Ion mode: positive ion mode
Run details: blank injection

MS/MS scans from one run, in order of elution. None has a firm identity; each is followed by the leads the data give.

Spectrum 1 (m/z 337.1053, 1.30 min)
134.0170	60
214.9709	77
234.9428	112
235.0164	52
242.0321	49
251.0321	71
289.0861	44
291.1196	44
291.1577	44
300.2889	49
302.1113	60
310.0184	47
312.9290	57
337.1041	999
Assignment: Ion formula probably C18H18NaO5+.

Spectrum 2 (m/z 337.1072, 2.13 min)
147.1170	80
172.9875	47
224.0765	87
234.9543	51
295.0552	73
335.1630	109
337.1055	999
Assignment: Ion formula probably C20H17O5+.

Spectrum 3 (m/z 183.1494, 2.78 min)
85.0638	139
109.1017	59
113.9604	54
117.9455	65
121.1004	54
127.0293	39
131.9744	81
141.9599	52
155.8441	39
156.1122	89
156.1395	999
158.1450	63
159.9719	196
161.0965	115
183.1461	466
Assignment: The ion is C10H19N2O+. This scan alone may not settle the call.

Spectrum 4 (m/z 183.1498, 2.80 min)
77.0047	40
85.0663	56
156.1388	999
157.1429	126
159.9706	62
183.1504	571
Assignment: Ion C10H19N2O+, likely [M+H]+ of C10H18N2O; structure open. This scan alone may not settle the call. Confidence 0.88.
Assigned peaks: 156.1388 = C9H18NO+ (HCN lost); 183.1504 = C10H19N2O+ precursor

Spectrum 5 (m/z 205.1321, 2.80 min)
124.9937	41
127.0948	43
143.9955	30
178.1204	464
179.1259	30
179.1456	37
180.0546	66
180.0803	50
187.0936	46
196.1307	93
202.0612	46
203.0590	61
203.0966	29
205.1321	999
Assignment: The ion is C10H18N2NaO+. This scan alone may not settle the call. Confidence 0.91.
Assigned peaks: 178.1204 = C9H17NNaO+ (HCN lost); 205.1321 = C10H18N2NaO+ precursor

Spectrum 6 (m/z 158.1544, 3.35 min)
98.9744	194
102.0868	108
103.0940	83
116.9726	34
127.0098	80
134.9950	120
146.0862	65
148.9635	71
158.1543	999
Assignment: The ion is C9H20NO+. This scan alone may not settle the call.

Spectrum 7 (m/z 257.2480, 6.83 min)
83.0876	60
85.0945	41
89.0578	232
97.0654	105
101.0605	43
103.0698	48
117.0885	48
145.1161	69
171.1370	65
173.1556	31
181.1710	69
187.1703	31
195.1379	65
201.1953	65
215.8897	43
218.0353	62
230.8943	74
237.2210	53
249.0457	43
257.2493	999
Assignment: The ion is C16H33O2+. This scan alone may not settle the call.

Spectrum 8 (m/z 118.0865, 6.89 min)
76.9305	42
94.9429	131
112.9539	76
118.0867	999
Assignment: Ion formula probably C5H12NO2+. This scan alone may not settle the call.

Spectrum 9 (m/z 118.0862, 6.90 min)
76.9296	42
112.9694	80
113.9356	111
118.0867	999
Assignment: The ion is C5H12NO2+.

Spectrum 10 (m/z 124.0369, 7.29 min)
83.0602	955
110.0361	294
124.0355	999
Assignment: Ion formula probably C4H7NNaO2+. This scan alone may not settle the call.

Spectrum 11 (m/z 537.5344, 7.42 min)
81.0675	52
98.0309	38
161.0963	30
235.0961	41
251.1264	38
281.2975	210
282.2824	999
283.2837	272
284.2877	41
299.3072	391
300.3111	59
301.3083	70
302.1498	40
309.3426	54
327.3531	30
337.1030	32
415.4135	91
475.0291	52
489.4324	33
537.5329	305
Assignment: The ion is C34H69N2O2+. This scan alone may not settle the call. Much of the strong signal is not assigned to this ion.

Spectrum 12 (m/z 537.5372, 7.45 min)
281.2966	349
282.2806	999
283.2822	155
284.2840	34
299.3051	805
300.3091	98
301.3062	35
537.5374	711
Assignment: [M+H]+ of C34H68N2O2; a weak lead is N-[2-(hexadecanoylamino)ethyl]hexadecanamide, CCCCCCCCCCCCCCCC(=O)NCCNC(=O)CCCCCCCCCCCCCCC or something close to it. Likely class: Fatty Acyls. Confidence 0.66.
Assigned peaks: 281.2966 = C18H37N2+; 282.2806 = C18H36NO+; 299.3051 = C18H39N2O+; 537.5374 = C34H69N2O2+ precursor
Candidates for C34H68N2O2 [M+H]+, with the chance of each: 0.66 N-[2-(hexadecanoylamino)ethyl]hexadecanamide, CCCCCCCCCCCCCCCC(=O)NCCNC(=O)CCCCCCCCCCCCCCC; 0.34 other

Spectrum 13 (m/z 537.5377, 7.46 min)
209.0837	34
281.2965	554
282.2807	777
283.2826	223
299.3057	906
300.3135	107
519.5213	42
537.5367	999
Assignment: [M+H]+ of C34H68N2O2; a weak lead is N-[2-(hexadecanoylamino)ethyl]hexadecanamide, CCCCCCCCCCCCCCCC(=O)NCCNC(=O)CCCCCCCCCCCCCCC or something close to it. Likely class: Fatty Acyls. Confidence 0.65.
Assigned peaks: 281.2965 = C18H37N2+; 282.2807 = C18H36NO+; 299.3057 = C18H39N2O+; 519.5213 = C34H67N2O+ (H2O lost); 537.5367 = C34H69N2O2+ precursor
Candidates for C34H68N2O2 [M+H]+, with the chance of each: 0.65 N-[2-(hexadecanoylamino)ethyl]hexadecanamide, CCCCCCCCCCCCCCCC(=O)NCCNC(=O)CCCCCCCCCCCCCCC; 0.35 other

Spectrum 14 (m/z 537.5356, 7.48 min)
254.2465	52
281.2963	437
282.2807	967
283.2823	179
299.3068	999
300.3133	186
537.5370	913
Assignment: [M+H]+ of C34H68N2O2; a weak lead is N-[2-(hexadecanoylamino)ethyl]hexadecanamide, CCCCCCCCCCCCCCCC(=O)NCCNC(=O)CCCCCCCCCCCCCCC or something close to it. Likely class: Fatty Acyls. Confidence 0.65.
Assigned peaks: 254.2465 = C16H32NO+; 281.2963 = C18H37N2+; 282.2807 = C18H36NO+; 299.3068 = C18H39N2O+; 537.5370 = C34H69N2O2+ precursor
Candidates for C34H68N2O2 [M+H]+, with the chance of each: 0.65 N-[2-(hexadecanoylamino)ethyl]hexadecanamide, CCCCCCCCCCCCCCCC(=O)NCCNC(=O)CCCCCCCCCCCCCCC; 0.35 other

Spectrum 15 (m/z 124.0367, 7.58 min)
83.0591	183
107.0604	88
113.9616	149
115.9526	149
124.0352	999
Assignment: Ion formula probably C4H7NNaO2+. This scan alone may not settle the call.

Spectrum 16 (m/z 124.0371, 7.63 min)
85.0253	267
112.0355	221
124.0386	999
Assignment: Ion formula probably C4H7NNaO2+. This scan alone may not settle the call. Confidence 0.72.
Assigned peaks: 85.0253 = C2H6NaO2+ (C2HN lost)

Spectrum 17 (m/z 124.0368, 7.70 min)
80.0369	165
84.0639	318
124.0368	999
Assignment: Ion formula probably C4H7NNaO2+. This scan alone may not settle the call.

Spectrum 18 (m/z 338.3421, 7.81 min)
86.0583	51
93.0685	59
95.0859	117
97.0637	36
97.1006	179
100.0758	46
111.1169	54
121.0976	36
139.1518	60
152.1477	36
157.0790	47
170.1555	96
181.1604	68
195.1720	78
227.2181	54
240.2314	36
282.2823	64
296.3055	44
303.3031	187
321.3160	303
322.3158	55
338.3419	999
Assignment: Tentatively the lipid FA 22:1 amide (C22H43NO, [M+H]+). Confidence 0.55.
Assigned peaks: 95.0859 = C7H11+; 97.0637 = C6H9O+; 97.1006 = C7H13+; 100.0758 = C5H10NO+; 111.1169 = C8H15+; 240.2314 = C15H30NO+ (C7H14 lost); 303.3031 = C22H39+ (H2O + NH3 lost); 321.3160 = C22H41O+ (NH3 lost); 338.3419 = C22H44NO+ precursor

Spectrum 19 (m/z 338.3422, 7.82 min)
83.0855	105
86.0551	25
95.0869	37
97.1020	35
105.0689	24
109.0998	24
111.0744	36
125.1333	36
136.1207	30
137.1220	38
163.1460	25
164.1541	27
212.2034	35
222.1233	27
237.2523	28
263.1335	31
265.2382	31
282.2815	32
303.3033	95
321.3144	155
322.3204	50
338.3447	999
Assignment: Tentative formulas, best first: C22H44NO+, score 0.82. If right, neutral C22H43NO, [M+H]+. If C22H44NO+: fragments: 321.3144 C22H41O+, 303.3033 C22H39+, 125.1333 C9H17+, 105.0689 C8H9+, 97.1020 C7H13+, 83.0855 C6H11+. Precursor loses NH3 to 321.3144, H2O + NH3 to 303.3033.

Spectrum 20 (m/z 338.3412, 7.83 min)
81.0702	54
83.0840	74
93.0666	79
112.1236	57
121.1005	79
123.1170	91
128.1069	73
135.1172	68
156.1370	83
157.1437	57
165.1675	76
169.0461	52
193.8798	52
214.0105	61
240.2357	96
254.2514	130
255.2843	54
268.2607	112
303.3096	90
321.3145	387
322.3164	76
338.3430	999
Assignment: Ion formula probably C22H44NO+.

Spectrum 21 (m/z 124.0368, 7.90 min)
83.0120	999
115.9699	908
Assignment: Ion formula probably C4H7NNaO2+. This scan alone may not settle the call. Confidence 0.74.
Assigned peaks: 83.0120 = C4H3O2+ (H4NNa lost)

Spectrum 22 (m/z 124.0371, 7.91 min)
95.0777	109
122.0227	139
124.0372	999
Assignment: Ion formula probably C4H7NNaO2+. This scan alone may not settle the call.
